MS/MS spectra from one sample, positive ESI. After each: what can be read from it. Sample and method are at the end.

Spectrum(title="S1", precursor_mz=411.3220, z="1+", peaks=[(55.055,0.01),(57.070,0.01),(67.055,0.02),(69.070,0.03),(81.070,0.04),(83.061,0.14,"C4H7N2+"),(83.086,0.04),(84.045,0.28,"C4H6NO+"),(93.070,0.01),(95.086,0.04,"C7H11+"),(97.101,0.03),(101.071,0.09,"C4H9N2O+"),(102.055,0.04,"C4H8NO2+"),(107.086,0.01),(109.101,0.02),(111.117,0.01),(121.101,0.03),(129.066,0.42,"C5H9N2O2+"),(130.050,1.00,"C5H8NO3+"),(135.117,0.03),(147.077,0.36,"C5H11N2O3+"),(148.060,0.02),(149.133,0.01),(247.242,0.02),(265.253,0.06,"C18H33O+"),(282.279,0.03),(411.322,0.01,"C23H43N2O4+ (precursor)")])
Call: Tentatively the lipid FA 18:1 amide of glutamine (C23H42N2O4, [M+H]+). Observed at 6.9 min.

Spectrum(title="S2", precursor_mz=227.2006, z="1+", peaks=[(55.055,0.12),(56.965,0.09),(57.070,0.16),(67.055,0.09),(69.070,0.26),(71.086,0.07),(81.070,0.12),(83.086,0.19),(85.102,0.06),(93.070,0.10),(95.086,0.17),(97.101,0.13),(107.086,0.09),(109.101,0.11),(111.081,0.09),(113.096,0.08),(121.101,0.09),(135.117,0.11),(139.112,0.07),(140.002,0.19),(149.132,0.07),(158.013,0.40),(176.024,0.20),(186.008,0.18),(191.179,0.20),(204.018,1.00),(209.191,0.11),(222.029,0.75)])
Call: Composition C14H27O2+; not identified further. Much of the strong signal is not assigned to this ion. Observed at 6.9 min.

Spectrum(title="S3", precursor_mz=349.2737, z="1+", peaks=[(55.055,0.01),(57.070,0.01),(67.055,0.02),(69.070,0.03),(71.086,0.03),(81.070,0.04),(93.070,0.01),(95.086,0.04,"C7H11+"),(99.080,0.02),(105.070,0.01),(107.086,0.03),(109.065,0.04,"C7H9O+"),(109.101,0.02),(119.086,0.01),(121.101,0.02),(123.081,0.11,"C8H11O+"),(133.101,0.02),(135.117,0.01),(137.096,0.01),(147.117,0.01),(149.133,0.01),(167.143,0.01),(179.143,1.00,"C12H19O+"),(193.159,0.03),(289.253,0.01),(293.212,0.04,"C18H29O3+ (loss of C4H8)"),(331.264,0.07,"C22H35O2+ (loss of H2O)"),(349.274,0.89,"C22H37O3+ (precursor)")])
Call: [M+H]+ of C22H36O3; a weak lead is 12,15-Epoxy-13,14-dimethyleicosa-10,12,14-trienoic acid, CCCCCc1oc(C=CCCCCCCCCC(=O)O)c(C)c1C or something close to it. Class: Fatty Acyls. Observed at 6.9 min.
Structure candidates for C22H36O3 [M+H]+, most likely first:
  12,15-Epoxy-13,14-dimethyleicosa-10,12,14-trienoic acid, CCCCCc1oc(C=CCCCCCCCCC(=O)O)c(C)c1C (44%)
  other (56%)

Spectrum(title="S4", precursor_mz=444.2787, z="1+", peaks=[(55.055,0.07,"C4H7+"),(57.070,0.08,"C4H9+"),(67.055,0.17,"C5H7+"),(69.070,0.14,"C5H9+"),(76.022,0.52,"C2H6NS+"),(81.070,0.26,"C6H9+"),(83.086,0.17,"C6H11+"),(84.045,0.12,"C4H6NO+"),(95.086,0.29,"C7H11+"),(97.101,0.14,"C7H13+"),(107.086,0.07,"C8H11+"),(109.101,0.25,"C8H13+"),(118.032,0.90,"C4H8NOS+"),(119.086,0.07,"C9H11+"),(121.101,0.07,"C9H13+"),(122.027,0.07,"C3H8NO2S+"),(123.117,0.09,"C9H15+"),(130.050,0.44,"C5H8NO3+"),(133.101,0.09,"C10H13+"),(135.117,0.07,"C10H15+"),(146.027,1.00,"C5H8NO2S+"),(147.117,0.07,"C11H15+"),(245.227,0.09,"C18H29+"),(263.237,0.25,"C18H31O+"),(338.252,0.23,"C20H36NOS+"),(356.261,0.08,"C20H38NO2S+ (loss of C3H4O3)"),(380.262,0.07,"C22H38NO2S+ (loss of CH2O2 + H2O)"),(398.274,0.10,"C22H40NO3S+ (loss of CH2O2)")])
Call: Ion formula probably C23H42NO5S+. Observed at 6.9 min.

Spectrum(title="S5", precursor_mz=582.4119, z="1+", peaks=[(69.070,0.03),(81.070,0.03),(84.045,0.15,"C4H6NO+"),(86.097,0.44,"C5H12N+"),(95.086,0.03),(96.044,0.03),(97.101,0.03),(102.055,0.05,"C4H8NO2+"),(130.050,1.00,"C5H8NO3+"),(132.102,0.28,"C6H14NO2+"),(135.117,0.03),(141.066,0.07,"C6H9N2O2+"),(143.118,0.27,"C7H15N2O+"),(169.061,0.13,"C7H9N2O3+"),(171.113,0.04,"C8H15N2O2+"),(187.071,0.18,"C7H11N2O4+"),(189.124,0.30,"C8H17N2O3+"),(254.149,0.04),(255.134,0.13,"C12H19N2O4+"),(265.252,0.09),(300.155,0.05),(318.167,0.02),(360.290,0.03),(394.296,0.24,"C23H40NO4+"),(405.312,0.03),(423.322,0.07,"C24H43N2O4+"),(433.306,0.04),(451.318,0.07,"C25H43N2O5+")])
Call: Ion formula probably C31H56N3O7+. Observed at 7.0 min.

Spectrum(title="S6", precursor_mz=394.2951, z="1+", peaks=[(56.050,0.04),(67.055,0.02),(69.070,0.02),(71.086,0.01),(81.070,0.02),(83.086,0.01),(84.045,0.64,"C4H6NO+"),(85.029,0.02),(95.086,0.02),(97.101,0.01),(102.055,1.00,"C4H8NO2+"),(107.085,0.02),(109.101,0.01),(130.050,0.37,"C5H8NO3+"),(170.803,0.01),(177.048,0.01),(184.027,0.01),(265.253,0.02),(283.158,0.02),(308.187,0.01),(332.189,0.09),(350.201,0.06),(371.190,0.02),(394.301,0.04)])
Call: Ion formula probably C23H40NO4+. Class: Carboxylic acids and derivatives. Observed at 7.1 min.

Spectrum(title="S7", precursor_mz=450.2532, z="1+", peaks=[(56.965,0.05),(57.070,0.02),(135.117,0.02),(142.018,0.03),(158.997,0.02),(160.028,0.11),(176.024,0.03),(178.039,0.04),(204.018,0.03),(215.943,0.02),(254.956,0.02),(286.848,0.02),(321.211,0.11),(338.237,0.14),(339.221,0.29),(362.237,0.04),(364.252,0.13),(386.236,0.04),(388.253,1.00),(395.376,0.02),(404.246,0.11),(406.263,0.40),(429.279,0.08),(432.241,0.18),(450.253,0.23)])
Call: Precursor loses CO2 to 406.263, C5H7NO3 to 321.211. Observed at 7.1 min.

Spectrum(title="S8", precursor_mz=543.3463, z="1+", peaks=[(56.050,0.18,"C3H6N+"),(59.030,0.04),(61.011,0.06,"C2H5S+"),(81.070,0.05,"C6H9+"),(82.080,0.04),(83.086,0.04,"C6H11+"),(84.045,0.15,"C4H6NO+"),(86.060,0.08,"C4H8NO+"),(102.055,0.07,"C4H8NO2+"),(104.053,0.78,"C4H10NS+"),(122.060,0.12,"C7H8NO+"),(130.050,1.00,"C5H8NO3+"),(131.016,0.07,"C5H7O2S+"),(133.032,0.35,"C5H9O2S+"),(150.058,0.92,"C5H12NO2S+"),(167.082,0.06,"C8H11N2O2+"),(168.066,0.28,"C8H10NO3+"),(170.063,0.18,"C8H12NOS+"),(215.085,0.07),(216.069,0.39,"C9H14NO3S+"),(261.091,0.29),(262.075,0.05,"C10H16NO5S+"),(265.253,0.08,"C18H33O+"),(279.101,0.35,"C10H19N2O5S+"),(394.299,0.05,"C20H44NO4S+")])
Call: Ion C28H51N2O6S+, likely [M+H]+ of C28H50N2O6S; structure open. Class: Carboxylic acids and derivatives. Observed at 7.2 min.
Structure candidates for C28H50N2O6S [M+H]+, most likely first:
  CCCCCCCCC=CCCCCCCCC(=O)NC(CCC(=O)O)C(=O)NC(CCSC)C(=O)O (in silico) (12%)
  other (88%)

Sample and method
Source given for the study: Bacteria
Acquired on: Q Exactive
Preparation in this study: Methanol extraction of cultures; C18 reversed-phase UHPLC, Thermo Q Exactive, positive polarity data-dependent LC-MS/MS.
Treatment: iron added
Strain: JB182
Title: Cheese culture extracts 20190516
